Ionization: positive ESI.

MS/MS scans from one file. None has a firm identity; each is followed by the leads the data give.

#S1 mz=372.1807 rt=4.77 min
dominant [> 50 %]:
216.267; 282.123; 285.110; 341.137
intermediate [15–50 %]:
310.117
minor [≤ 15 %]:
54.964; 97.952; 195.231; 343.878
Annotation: Composition C21H26NO5+; not identified further. A better scan would help confirm this.

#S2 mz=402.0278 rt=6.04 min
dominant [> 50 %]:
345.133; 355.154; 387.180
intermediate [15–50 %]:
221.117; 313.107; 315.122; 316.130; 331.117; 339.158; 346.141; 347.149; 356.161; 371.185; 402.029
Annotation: Composition C16H12ClF3N3O2S+; not identified further. A better scan would help confirm this. Much of the strong signal is not assigned to this ion.

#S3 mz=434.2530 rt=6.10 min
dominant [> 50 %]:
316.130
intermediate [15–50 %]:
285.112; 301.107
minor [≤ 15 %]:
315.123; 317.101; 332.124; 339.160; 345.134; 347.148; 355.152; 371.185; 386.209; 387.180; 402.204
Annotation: [M+NH4]+ of C24H32O6, probably schisandrin A, COc1cc2c(c(OC)c1OC)-c1c(cc(OC)c(OC)c1OC)CC(C)C(C)C2.
Ranked candidates for C24H32O6 [M+NH4]+: 85% schisandrin A, COc1cc2c(c(OC)c1OC)-c1c(cc(OC)c(OC)c1OC)CC(C)C(C)C2; 15% other
